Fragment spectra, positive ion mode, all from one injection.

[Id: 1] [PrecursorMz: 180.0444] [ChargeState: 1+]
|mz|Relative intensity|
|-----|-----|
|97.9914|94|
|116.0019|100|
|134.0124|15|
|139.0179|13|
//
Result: Reads as calcium adduct ion (CaC6H10N3O+). (p = 0.90). tR 401 s.

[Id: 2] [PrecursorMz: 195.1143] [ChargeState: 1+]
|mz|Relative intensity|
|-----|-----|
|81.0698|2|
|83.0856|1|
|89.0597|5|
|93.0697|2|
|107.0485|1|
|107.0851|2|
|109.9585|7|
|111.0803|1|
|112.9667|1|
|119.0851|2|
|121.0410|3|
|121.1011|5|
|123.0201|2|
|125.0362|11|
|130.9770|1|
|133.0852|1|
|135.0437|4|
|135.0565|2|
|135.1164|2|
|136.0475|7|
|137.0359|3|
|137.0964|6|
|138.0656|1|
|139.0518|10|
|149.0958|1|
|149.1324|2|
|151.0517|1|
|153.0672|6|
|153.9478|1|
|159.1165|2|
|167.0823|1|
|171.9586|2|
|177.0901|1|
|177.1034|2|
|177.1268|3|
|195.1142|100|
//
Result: Tentatively Octylphosphonic acid, CCCCCCCCP(=O)(O)O or a related isomer (C8H19O3P, [M+H]+). tR 411 s.

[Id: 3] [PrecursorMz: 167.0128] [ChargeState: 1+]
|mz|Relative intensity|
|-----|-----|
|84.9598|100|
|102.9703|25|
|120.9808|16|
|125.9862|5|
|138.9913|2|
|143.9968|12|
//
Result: Likely inorganic or metal-containing ion. (p = 0.80). tR 419 s.

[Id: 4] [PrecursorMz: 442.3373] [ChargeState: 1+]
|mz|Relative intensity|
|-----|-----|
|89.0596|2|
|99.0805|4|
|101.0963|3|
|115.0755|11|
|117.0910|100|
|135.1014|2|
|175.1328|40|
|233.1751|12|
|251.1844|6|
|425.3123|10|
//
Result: Likely PPG (7), CC(O)COC(C)COC(C)COC(C)COC(C)COC(C)COC(C)CO (C21H44O8, [M+NH4]+). Likely class: Organooxygen compounds. (p = 0.76). tR 425 s.
Fragment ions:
115.0755 C6H11O2+
117.0910 C6H13O2+
175.1328 C9H19O3+
233.1751 C12H25O4+
251.1844 C12H27O5+
425.3123 C21H45O8+ loss of NH3
Chance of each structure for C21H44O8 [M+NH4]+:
76% PPG (7), CC(O)COC(C)COC(C)COC(C)COC(C)COC(C)COC(C)CO
4% CC(O)COCC(C)OCC(C)OCC(C)OCC(C)OCC(C)OCC(C)O
20% not listed

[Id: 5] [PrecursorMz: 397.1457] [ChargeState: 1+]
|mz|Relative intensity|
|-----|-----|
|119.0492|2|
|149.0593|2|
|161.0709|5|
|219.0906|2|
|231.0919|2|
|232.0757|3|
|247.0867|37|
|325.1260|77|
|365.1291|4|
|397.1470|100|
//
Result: Tentative formulas, best first: C18H26ClN4O2S+, score 0.13. tR 434 s.

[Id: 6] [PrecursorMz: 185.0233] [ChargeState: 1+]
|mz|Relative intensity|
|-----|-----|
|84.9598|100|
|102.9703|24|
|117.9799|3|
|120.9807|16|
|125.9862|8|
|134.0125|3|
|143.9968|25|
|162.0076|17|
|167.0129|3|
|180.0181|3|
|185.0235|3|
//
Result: Reads as calcium adduct ion (CaC5H9N2O3+). (p = 0.93). tR 438 s.

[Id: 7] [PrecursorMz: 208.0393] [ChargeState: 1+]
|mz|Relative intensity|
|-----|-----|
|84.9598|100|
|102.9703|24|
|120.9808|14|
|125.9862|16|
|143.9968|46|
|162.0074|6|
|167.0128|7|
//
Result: Reads as calcium adduct ion (CaC7H10N3O2+). (p = 0.80). tR 442 s.

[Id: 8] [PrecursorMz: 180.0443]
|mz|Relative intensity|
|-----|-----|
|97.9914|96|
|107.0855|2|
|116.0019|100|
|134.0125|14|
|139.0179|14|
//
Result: Reads as calcium adduct ion (CaC6H10N3O+). (p = 0.90). tR 444 s.

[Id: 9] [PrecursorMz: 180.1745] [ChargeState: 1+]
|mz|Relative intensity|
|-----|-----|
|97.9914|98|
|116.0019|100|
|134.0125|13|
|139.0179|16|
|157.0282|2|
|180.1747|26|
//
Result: Composition C12H22N+; not identified further. A better scan would help confirm this. Some main peaks are unassigned, so the spectrum may be mixed. tR 444 s.

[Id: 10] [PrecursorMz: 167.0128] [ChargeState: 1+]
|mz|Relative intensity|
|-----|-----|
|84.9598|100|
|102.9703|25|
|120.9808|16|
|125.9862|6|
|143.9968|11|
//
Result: Likely inorganic or metal-containing ion. (p = 0.80). tR 451 s.

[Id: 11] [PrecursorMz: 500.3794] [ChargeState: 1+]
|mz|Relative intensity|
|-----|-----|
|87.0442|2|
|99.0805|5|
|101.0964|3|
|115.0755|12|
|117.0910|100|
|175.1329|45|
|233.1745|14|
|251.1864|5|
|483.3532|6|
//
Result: Likely PPG (8), CC(O)COC(C)COC(C)COC(C)COC(C)COC(C)COC(C)COC(C)CO (C24H50O9, [M+NH4]+). Likely class: Organooxygen compounds. (p = 0.77). tR 468 s.
Fragment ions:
99.0805 C6H11O+
115.0755 C6H11O2+
117.0910 C6H13O2+
175.1329 C9H19O3+
233.1745 C12H25O4+
251.1864 C12H27O5+
483.3532 C24H51O9+ loss of NH3
Chance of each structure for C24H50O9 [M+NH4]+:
77% PPG (8), CC(O)COC(C)COC(C)COC(C)COC(C)COC(C)COC(C)COC(C)CO
5% OCCCOCCCOCCCOCCCOCCCOCCCOCCCOCCCO
4% CC(O)COC(C)COC(C)COC(C)COCC(C)OCC(C)OCC(C)OCC(C)O
14% not listed

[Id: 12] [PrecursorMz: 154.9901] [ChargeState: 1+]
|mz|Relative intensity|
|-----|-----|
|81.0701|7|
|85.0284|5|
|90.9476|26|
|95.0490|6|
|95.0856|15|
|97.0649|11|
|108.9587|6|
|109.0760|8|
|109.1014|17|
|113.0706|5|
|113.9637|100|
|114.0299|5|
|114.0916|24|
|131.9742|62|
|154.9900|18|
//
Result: Reads as iron adduct ion (FeC4H7N2O+). (p = 0.92). tR 470 s.

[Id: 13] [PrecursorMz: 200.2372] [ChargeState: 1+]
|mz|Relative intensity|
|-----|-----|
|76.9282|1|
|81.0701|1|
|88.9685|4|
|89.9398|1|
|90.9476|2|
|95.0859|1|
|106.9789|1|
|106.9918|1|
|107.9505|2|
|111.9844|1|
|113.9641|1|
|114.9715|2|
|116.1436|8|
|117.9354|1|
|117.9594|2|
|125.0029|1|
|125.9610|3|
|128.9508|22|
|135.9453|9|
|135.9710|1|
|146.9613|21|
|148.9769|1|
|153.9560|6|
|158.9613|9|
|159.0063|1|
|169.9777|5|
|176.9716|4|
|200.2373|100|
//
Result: Ion formula probably C13H30N+. The call may need more than this one scan. tR 474 s.

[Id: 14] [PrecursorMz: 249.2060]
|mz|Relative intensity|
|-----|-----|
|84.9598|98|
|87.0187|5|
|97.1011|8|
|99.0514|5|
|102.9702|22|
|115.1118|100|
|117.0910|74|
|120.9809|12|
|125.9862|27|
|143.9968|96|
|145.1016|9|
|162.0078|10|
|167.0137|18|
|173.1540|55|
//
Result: Ion formula probably C13H29O4+. tR 483 s.

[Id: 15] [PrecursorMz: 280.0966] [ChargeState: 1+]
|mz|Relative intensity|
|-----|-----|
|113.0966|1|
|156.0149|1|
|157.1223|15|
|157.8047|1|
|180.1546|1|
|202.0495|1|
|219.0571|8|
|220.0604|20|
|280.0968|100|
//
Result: Ion formula probably C18H16OP+. What was isolated is the M+1 isotope of that ion. tR 484 s.

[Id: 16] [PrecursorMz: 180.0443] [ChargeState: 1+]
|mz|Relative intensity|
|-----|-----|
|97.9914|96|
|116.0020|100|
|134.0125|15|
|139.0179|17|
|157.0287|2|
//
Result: Reads as calcium adduct ion (CaC6H10N3O+). (p = 0.90). tR 485 s.

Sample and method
Instrument: Q Exactive
Study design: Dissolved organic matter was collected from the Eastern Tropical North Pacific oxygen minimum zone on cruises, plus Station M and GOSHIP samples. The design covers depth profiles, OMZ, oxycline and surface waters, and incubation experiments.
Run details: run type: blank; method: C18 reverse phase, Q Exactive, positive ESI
Project: Lab ETNP 2017 and 2018
Keywords: DOM, marine metabolomes
